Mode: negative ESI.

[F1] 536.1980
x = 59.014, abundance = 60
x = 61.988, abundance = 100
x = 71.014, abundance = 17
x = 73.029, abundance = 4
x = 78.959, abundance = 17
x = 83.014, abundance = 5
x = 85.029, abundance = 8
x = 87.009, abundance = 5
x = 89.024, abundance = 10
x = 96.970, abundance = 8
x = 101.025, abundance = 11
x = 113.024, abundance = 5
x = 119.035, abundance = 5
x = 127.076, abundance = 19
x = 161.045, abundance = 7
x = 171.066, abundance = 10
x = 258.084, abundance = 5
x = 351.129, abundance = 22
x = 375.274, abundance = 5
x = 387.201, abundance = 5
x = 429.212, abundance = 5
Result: Small ions: 127.076 C7H11O2-, 101.025 C4H5O3-, 89.024 C3H5O3-, 85.029 C4H5O2-, 71.014 C3H3O2-, 59.014 C2H3O2-. Collision energy 27.5.

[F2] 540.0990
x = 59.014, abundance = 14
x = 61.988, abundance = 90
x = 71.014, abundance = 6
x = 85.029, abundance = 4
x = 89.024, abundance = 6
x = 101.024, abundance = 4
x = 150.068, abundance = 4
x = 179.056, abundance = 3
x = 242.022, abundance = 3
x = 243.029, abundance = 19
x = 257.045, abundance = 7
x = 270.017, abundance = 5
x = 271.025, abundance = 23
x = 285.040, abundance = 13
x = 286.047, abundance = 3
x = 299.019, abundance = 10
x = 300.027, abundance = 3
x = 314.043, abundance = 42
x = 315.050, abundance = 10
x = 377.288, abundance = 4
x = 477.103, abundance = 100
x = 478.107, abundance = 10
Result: Small ions: 89.024 C3H5O3-, 71.014 C3H3O2-, 59.014 C2H3O2-. Collision energy 27.5.

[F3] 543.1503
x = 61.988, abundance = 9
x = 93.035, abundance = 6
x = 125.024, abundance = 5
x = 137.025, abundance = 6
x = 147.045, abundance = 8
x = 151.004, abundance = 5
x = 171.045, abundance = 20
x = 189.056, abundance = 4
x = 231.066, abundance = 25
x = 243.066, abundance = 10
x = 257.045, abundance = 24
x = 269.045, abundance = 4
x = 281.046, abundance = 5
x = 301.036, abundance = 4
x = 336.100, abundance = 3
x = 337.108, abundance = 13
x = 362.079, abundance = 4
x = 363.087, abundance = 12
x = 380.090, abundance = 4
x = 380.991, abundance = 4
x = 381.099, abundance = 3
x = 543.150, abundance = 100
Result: Tentative composition C27H27O12-. Collision energy 27.5.

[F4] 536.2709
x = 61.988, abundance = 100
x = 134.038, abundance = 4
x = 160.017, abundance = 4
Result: Formula candidates: C24H42NO12- 0.85. Collision energy 27.5.

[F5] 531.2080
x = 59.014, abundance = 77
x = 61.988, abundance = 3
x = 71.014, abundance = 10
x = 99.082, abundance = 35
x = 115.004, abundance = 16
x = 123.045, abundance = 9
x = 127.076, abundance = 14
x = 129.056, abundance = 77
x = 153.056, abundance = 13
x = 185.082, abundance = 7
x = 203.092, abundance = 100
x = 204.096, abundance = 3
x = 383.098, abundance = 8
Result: Tentative composition C24H35O13-. Collision energy 27.5.
Assigned peaks: 59.014 C2H3O2-; 71.014 C3H3O2-; 99.082 C6H11O-; 115.004 C4H3O4-; 123.045 C7H7O2-; 127.076 C7H11O2-; 129.056 C6H9O3-; 153.056 C8H9O3-; 185.082 C9H13O4-; 203.092 C9H15O5-; 383.098 C17H19O10-

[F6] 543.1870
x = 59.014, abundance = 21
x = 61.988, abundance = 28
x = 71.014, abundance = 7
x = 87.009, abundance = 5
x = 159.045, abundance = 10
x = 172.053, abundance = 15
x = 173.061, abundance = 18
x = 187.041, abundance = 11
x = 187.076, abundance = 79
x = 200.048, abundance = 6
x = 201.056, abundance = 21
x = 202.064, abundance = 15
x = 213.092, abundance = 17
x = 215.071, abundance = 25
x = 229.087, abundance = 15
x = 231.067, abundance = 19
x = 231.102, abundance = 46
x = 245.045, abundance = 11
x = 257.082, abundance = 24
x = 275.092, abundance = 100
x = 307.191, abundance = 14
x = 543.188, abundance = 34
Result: Tentative composition C28H31O11-. Collision energy 27.5.
Assigned peaks: 59.014 C2H3O2-; 71.014 C3H3O2-; 87.009 C3H3O3-; 159.045 C10H7O2-; 172.053 C11H8O2-•; 173.061 C11H9O2-; 187.041 C11H7O3-; 187.076 C12H11O2-; 201.056 C12H9O3-; 202.064 C12H10O3-•; 213.092 C14H13O2-; 215.071 C13H11O3-; 231.067 C13H11O4-; 257.082 C15H13O4-; 275.092 C15H15O5-; 543.188 precursor

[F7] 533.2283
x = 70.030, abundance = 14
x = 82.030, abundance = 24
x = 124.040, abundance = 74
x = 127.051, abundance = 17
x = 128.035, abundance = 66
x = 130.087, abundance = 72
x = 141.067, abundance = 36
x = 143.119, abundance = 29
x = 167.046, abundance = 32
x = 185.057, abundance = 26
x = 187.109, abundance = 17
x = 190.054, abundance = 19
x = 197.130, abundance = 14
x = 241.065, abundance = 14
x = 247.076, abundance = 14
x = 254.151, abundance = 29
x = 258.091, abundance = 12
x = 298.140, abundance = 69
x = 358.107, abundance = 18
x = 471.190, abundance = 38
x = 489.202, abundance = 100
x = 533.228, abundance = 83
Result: Small ions: 143.119 C7H15N2O-, 141.067 C6H9N2O2-, 130.087 C6H12NO2-, 128.035 C5H6NO3-, 127.051 C5H7N2O2-, 124.040 C6H6NO2-, 82.030 C4H4NO-, 70.030 C3H4NO-. Collision energy 27.5.

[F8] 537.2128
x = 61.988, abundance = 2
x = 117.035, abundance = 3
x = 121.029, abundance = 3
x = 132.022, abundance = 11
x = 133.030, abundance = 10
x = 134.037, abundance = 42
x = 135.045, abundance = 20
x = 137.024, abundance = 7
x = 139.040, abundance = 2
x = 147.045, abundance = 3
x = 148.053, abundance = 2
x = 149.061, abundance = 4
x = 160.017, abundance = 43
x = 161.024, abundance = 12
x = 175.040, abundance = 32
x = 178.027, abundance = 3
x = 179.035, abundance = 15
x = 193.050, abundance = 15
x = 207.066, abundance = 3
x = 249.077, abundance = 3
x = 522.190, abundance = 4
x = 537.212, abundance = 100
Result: Tentatively Hanultarin, COc1cc(C=CC(=O)OCC(Cc2ccc(O)c(OC)c2)C(CO)Cc2ccc(O)c(OC)c2)ccc1O or a related isomer (C30H34O9, [M-H]-). Class: Dibenzylbutane lignans. Collision energy 27.5.
Assigned peaks: 117.035 C8H5O-; 121.029 C7H5O2-; 133.030 C8H5O2-; 134.037 C8H6O2-•; 135.045 C8H7O2-; 137.024 C7H5O3-; 139.040 C7H7O3-; 147.045 C9H7O2-; 149.061 C9H9O2-; 161.024 C9H5O3-; 175.040 C10H7O3-; 179.035 C9H7O4-; 193.050 C10H9O4-; 207.066 C11H11O4-; 537.212 precursor
Candidates for C30H34O9 [M-H]-, with the chance of each: Hanultarin, COc1cc(C=CC(=O)OCC(Cc2ccc(O)c(OC)c2)C(CO)Cc2ccc(O)c(OC)c2)ccc1O 0.26; not listed 0.74

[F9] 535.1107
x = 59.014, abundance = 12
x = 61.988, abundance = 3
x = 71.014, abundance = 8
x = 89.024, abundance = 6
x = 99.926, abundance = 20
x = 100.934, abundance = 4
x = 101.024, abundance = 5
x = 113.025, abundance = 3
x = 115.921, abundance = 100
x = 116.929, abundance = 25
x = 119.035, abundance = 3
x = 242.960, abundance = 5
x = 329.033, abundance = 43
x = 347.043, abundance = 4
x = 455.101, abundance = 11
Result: Small ions: 89.024 C3H5O3-, 71.014 C3H3O2-, 59.014 C2H3O2-. Collision energy 27.5.

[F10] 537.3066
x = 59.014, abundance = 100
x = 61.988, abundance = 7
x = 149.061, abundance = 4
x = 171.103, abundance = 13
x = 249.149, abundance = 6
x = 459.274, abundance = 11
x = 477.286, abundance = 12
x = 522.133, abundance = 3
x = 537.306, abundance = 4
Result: Neutral losses: C2H4O2 to 477.286. Small ions: 171.103 C9H15O3-, 59.014 C2H3O2-. Collision energy 27.5.

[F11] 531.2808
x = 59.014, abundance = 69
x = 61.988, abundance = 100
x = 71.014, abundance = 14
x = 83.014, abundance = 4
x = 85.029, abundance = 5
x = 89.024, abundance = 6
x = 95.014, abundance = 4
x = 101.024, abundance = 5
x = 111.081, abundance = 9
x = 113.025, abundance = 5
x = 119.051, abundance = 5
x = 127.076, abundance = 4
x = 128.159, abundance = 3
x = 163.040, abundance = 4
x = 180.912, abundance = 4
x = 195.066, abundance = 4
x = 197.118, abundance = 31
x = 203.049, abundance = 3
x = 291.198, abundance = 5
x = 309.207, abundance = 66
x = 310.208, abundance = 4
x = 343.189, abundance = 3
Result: Ion formula C26H43O11-; adduct and structure open. Collision energy 27.5.
Assigned peaks: 59.014 C2H3O2-; 71.014 C3H3O2-; 83.014 C4H3O2-; 85.029 C4H5O2-; 89.024 C3H5O3-; 101.024 C4H5O3-; 111.081 C7H11O-; 113.025 C5H5O3-; 119.051 C8H7O-; 197.118 C11H17O3-; 291.198 C18H27O3-; 309.207 C18H29O4-

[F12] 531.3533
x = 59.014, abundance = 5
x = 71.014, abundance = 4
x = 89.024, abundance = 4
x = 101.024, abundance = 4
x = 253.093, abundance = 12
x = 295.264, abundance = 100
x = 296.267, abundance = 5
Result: Tentative composition C28H51O9-. Collision energy 27.5.

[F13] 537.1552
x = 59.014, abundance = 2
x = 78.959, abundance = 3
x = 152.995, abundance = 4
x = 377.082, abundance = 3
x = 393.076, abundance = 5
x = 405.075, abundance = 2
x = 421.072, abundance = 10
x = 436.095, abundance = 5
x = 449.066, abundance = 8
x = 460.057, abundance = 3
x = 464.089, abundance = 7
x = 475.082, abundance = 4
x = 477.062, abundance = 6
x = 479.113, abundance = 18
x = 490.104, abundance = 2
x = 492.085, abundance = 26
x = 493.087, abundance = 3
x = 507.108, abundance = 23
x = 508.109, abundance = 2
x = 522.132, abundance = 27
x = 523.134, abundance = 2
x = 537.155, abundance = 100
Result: C32H25O8-; most likely C32H26O8 as [M-H]-. No structure assigned. Collision energy 27.5.

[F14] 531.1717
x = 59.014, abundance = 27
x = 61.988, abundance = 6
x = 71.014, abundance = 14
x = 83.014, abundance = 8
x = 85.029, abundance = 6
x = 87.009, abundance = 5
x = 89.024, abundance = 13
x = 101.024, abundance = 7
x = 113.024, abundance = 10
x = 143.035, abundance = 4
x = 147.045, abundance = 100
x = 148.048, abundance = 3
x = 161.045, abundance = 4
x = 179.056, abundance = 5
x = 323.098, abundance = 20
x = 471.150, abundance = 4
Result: Tentatively O=C(C=Cc1ccccc1)OCC1OC(CO)(OC2OC(CO)C(O)C(O)C2O)C(O)C1O or a related isomer (C21H28O12, [M+CH3COO]-). Class: Cinnamic acids and derivatives. Collision energy 27.5.
Assigned peaks: 59.014 C2H3O2-; 71.014 C3H3O2-; 83.014 C4H3O2-; 85.029 C4H5O2-; 87.009 C3H3O3-; 89.024 C3H5O3-; 101.024 C4H5O3-; 113.024 C5H5O3-; 147.045 C9H7O2-; 179.056 C6H11O6-
Candidates for C21H28O12 [M+CH3COO]-, with the chance of each: O=C(C=Cc1ccccc1)OCC1OC(CO)(OC2OC(CO)C(O)C(O)C2O)C(O)C1O 0.16; O=C(C=Cc1ccccc1)OC1C(CO)OC(CO)(OC2OC(CO)C(O)C(O)C2O)C1O 0.05; Sibirioside A, O=C(C=Cc1ccccc1)OCC1OC(OC2(CO)OC(CO)C(O)C2O)C(O)C(O)C1O 0.05; O=C(C=Cc1ccccc1)OC1C(O)C(CO)OC(OC2(CO)OC(CO)C(O)C2O)C1O (in silico) 0.03; O=C(C=Cc1ccccc1)OC1C(O)C(CO)OC1(CO)OC1OC(CO)C(O)C(O)C1O (in silico) 0.03; not listed 0.68

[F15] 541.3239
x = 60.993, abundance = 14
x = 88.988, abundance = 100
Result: Formula candidates: C25H49O12- 0.56. If C25H49O12-: main product ions: 88.988 C2HO4-, 60.993 CHO3-. Collision energy 27.5.

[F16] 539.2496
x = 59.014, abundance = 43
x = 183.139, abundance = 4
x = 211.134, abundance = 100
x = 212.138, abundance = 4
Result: Tentative composition C27H39O11-. Collision energy 27.5.
Assigned peaks: 59.014 C2H3O2-; 183.139 C11H19O2-; 211.134 C12H19O3-

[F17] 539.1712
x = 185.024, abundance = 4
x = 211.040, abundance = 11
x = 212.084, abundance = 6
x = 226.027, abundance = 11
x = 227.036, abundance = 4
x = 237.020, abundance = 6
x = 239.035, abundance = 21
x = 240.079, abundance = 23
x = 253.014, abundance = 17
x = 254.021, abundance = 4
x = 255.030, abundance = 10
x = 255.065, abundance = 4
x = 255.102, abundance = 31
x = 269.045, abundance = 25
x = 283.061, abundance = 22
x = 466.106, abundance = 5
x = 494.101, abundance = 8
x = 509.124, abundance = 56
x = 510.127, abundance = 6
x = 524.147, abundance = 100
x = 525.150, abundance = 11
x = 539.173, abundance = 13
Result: C32H27O8-; most likely C32H28O8 as [M-H]-. No structure assigned. Collision energy 27.5.

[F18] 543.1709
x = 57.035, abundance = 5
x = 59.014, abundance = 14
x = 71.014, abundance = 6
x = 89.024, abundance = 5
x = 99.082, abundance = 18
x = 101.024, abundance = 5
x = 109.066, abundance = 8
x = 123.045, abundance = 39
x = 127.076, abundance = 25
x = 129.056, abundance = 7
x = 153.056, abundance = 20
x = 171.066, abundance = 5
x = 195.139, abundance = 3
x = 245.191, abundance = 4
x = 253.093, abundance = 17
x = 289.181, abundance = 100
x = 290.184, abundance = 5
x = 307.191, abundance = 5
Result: Small ions: 153.056 C8H9O3-, 129.056 C6H9O3-, 127.076 C7H11O2-, 123.045 C7H7O2-, 109.066 C7H9O-, 101.024 C4H5O3-, 99.082 C6H11O-, 71.014 C3H3O2-, 59.014 C2H3O2-. Collision energy 27.5.

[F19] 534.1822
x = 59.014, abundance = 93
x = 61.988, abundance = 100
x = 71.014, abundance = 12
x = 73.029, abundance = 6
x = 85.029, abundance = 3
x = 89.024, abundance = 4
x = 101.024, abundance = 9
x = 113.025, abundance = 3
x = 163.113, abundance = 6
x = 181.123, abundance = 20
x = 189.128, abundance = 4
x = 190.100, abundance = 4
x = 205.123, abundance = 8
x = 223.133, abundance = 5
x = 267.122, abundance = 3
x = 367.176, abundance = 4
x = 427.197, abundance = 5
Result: Small ions: 101.024 C4H5O3-, 73.029 C3H5O2-, 71.014 C3H3O2-, 59.014 C2H3O2-. Collision energy 27.5.

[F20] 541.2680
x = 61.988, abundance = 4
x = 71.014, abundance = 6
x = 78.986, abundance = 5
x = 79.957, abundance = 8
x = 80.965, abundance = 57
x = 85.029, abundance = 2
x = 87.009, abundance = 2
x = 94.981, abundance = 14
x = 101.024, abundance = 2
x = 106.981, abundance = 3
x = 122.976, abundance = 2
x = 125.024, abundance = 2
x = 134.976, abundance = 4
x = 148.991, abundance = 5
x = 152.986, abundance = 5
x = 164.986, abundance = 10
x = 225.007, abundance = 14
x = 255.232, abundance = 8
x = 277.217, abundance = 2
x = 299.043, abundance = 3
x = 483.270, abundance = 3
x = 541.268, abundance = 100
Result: A weak lead: SQMG 15:0, C24H46O11S, [M-H]-. Collision energy 27.5.
Assigned peaks: 71.014 C3H3O2-; 78.986 CH3O2S-; 80.965 HO3S-; 87.009 C3H3O3-; 94.981 CH3O3S-; 101.024 C4H5O3-; 106.981 C2H3O3S-; 125.024 C6H5O3-; 134.976 C3H3O4S-; 148.991 C4H5O4S-; 152.986 C3H5O5S-; 164.986 C4H5O5S-; 541.268 precursor

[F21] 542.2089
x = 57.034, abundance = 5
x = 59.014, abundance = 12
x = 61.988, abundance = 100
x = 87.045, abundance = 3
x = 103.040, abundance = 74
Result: Formula candidates: C21H36NO15- 0.87; C34H28N3O4- 0.11. If C21H36NO15-: peaks explained: 103.040 C4H7O3-, 59.014 C2H3O2-, 57.034 C3H5O-. Collision energy 27.5.

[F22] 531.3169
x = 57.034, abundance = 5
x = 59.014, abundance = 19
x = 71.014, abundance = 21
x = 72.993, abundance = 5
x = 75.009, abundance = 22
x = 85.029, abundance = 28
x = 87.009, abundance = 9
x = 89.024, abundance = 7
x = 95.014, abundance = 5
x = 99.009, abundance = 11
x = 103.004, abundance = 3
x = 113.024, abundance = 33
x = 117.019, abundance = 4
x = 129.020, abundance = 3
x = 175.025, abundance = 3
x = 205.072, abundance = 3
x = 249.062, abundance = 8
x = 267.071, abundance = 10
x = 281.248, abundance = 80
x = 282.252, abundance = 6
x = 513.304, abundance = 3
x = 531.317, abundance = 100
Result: C27H47O10-; most likely C27H48O10 as [M-H]-. No structure assigned. Collision energy 27.5.
Assigned peaks: 57.034 C3H5O-; 59.014 C2H3O2-; 71.014 C3H3O2-; 72.993 C2HO3-; 75.009 C2H3O3-; 85.029 C4H5O2-; 87.009 C3H3O3-; 89.024 C3H5O3-; 95.014 C5H3O2-; 99.009 C4H3O3-; 113.024 C5H5O3-; 117.019 C4H5O4-; 175.025 C6H7O6-; 205.072 C8H13O6-; 249.062 C9H13O8-; 531.317 precursor
Candidates for C27H48O10 [M-H]-, with the chance of each: CCCCCCCCC=CCCCCCCCC(=O)OCC(O)COC1OC(C(=O)O)C(O)C(O)C1O (in silico) 0.08; CCCCCCCCC=CCCCCCCCC(=O)OCC(CO)OC1OC(C(=O)O)C(O)C(O)C1O (in silico) 0.05; CCCCCCCCC=CCCCCCCCC(=O)OC(CO)COC1OC(C(=O)O)C(O)C(O)C1O (in silico) 0.04; not listed 0.83

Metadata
Organism listed for the study: Bletilla striata
Instrument: Q Exactive
Study: Reference metabolome of Bletilla striata, several tissues, redundant spectra removed
